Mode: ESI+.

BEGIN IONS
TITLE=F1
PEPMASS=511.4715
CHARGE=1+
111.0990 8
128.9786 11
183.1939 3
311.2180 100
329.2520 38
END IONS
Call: Ion formula C32H63O4+; adduct and structure open. A better scan would help confirm this. Much of the strong signal is not assigned to this ion. Observed at 35 s.

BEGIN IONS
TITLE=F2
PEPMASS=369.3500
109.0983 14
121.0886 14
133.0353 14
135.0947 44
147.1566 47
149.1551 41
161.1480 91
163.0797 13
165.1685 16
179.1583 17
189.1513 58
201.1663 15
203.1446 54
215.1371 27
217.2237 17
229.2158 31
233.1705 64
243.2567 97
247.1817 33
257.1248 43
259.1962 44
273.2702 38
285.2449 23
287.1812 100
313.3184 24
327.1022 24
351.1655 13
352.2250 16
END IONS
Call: Ion formula C27H45+; adduct and structure open. A better scan would help confirm this. Much of the strong signal is not assigned to this ion. Observed at 45 s.

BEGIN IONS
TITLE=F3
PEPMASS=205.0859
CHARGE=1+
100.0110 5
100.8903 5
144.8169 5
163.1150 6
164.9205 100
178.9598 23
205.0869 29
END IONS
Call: Reads as inorganic or metal-containing ion. A better scan would help confirm this. Estimated probability 0.78. Observed at 46 s.

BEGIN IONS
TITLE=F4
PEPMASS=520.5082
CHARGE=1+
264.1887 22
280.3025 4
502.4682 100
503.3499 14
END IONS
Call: Ion formula C34H66NO2+; adduct and structure open. A better scan would help confirm this. Much of the strong signal is not assigned to this ion. Observed at 52 s.

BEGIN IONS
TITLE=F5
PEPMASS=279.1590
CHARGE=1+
97.1127 3
143.9480 4
149.0233 100 C8H5O3+
156.9490 10
158.9037 5
172.8750 4
196.9369 4
218.9367 6
220.9705 15
252.9290 4
262.1796 8
END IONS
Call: Ion C16H23O4+, likely [M+H]+ of C16H22O4; structure open. Likely class: Benzene and substituted derivatives. A better scan would help confirm this. Estimated probability 0.91. Observed at 53 s.
Ranked candidates for C16H22O4 [M+H]+: Dibutyl phthalate, CCCCOC(=O)c1ccccc1C(=O)OCCCC: 30% | Diisobutyl phthalate, CC(C)COC(=O)c1ccccc1C(=O)OCC(C)C: 10% | MEHP, CCCCC(CC)COC(=O)c1ccccc1C(=O)O: 7% | Octyl hydrogen phthalate, CCCCCCCCOC(=O)c1ccccc1C(=O)O: 5% | other: 48%

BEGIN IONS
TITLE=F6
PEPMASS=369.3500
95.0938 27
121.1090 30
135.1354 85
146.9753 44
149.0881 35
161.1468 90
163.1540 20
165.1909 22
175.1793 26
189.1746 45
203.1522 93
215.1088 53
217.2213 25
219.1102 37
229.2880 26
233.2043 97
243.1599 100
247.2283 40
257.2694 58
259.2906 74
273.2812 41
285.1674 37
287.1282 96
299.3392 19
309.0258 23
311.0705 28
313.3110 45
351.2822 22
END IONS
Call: Ion formula C27H45+; adduct and structure open. A better scan would help confirm this. Much of the strong signal is not assigned to this ion. Observed at 84 s.

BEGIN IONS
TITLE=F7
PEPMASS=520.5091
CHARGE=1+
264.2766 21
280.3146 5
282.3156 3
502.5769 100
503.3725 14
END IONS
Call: Ion formula C34H66NO2+; adduct and structure open. A better scan would help confirm this. Much of the strong signal is not assigned to this ion. Observed at 90 s.

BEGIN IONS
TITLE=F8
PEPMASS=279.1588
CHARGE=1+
149.0234 100 C8H5O3+
156.9483 4
196.9374 4
218.9353 4
220.9703 13
252.9280 4
262.1814 4
END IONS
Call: Ion C16H23O4+, likely [M+H]+ of C16H22O4; structure open. Likely class: Benzene and substituted derivatives. A better scan would help confirm this. Estimated probability 0.89. Observed at 91 s.
Ranked candidates for C16H22O4 [M+H]+: Dibutyl phthalate, CCCCOC(=O)c1ccccc1C(=O)OCCCC: 27% | Diisobutyl phthalate, CC(C)COC(=O)c1ccccc1C(=O)OCC(C)C: 7% | Octyl hydrogen phthalate, CCCCCCCCOC(=O)c1ccccc1C(=O)O: 5% | other: 61%

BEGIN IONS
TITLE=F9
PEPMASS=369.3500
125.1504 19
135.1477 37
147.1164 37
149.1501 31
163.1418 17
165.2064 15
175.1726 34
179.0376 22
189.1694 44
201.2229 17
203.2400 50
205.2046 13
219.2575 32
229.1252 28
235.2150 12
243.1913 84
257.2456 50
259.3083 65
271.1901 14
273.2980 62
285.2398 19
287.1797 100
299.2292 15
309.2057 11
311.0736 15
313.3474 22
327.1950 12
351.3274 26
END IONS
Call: Ion formula C27H45+; adduct and structure open. A better scan would help confirm this. Much of the strong signal is not assigned to this ion. Observed at 109 s.

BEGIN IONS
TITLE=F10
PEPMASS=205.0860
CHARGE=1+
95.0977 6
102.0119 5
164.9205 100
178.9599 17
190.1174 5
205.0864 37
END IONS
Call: Reads as inorganic or metal-containing ion. A better scan would help confirm this. Estimated probability 0.78. Observed at 110 s.

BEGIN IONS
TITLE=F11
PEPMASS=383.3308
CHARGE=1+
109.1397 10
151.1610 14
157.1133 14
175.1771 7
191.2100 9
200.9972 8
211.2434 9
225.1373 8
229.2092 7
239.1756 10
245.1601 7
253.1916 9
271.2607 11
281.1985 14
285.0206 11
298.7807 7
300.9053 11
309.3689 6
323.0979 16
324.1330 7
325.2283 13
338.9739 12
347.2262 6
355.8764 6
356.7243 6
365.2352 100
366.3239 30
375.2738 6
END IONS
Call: Tentative composition C27H43O+. A better scan would help confirm this. Much of the strong signal is not assigned to this ion. Observed at 119 s.

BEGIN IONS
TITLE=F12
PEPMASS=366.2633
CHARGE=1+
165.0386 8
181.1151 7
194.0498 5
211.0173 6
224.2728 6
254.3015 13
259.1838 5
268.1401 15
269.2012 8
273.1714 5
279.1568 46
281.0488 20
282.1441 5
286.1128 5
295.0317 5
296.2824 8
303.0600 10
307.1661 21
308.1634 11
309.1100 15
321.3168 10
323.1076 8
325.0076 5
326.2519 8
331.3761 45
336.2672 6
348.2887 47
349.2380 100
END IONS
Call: Tentative composition C21H36NO4+. Much of the strong signal is not assigned to this ion. Observed at 128 s.

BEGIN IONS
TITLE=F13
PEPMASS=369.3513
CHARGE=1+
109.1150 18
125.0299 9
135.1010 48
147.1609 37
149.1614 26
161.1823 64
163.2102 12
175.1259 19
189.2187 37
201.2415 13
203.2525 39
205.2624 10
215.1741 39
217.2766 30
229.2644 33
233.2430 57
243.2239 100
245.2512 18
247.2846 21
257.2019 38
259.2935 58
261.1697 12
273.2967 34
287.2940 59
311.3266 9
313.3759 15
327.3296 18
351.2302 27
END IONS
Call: Ion formula C27H45+; adduct and structure open. A better scan would help confirm this. Much of the strong signal is not assigned to this ion. Observed at 134 s.

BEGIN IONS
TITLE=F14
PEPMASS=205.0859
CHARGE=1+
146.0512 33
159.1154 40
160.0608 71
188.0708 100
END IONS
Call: Tentative composition C12H13O3+. A better scan would help confirm this. Observed at 135 s.

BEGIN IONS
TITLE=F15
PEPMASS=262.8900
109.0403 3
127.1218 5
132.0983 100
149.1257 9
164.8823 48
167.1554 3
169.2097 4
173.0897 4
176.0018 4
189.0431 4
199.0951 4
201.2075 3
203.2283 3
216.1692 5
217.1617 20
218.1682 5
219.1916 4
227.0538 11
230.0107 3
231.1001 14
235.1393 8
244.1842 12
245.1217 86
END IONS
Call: Reads as inorganic or metal-containing ion. A better scan would help confirm this. Estimated probability 0.78. Observed at 138 s.

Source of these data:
Sample origin: Homo sapiens
MS platform: LTQ Velos ETD
Method: LC-MS/MS lipidomics positive mode
Material: blood plasma
Clinical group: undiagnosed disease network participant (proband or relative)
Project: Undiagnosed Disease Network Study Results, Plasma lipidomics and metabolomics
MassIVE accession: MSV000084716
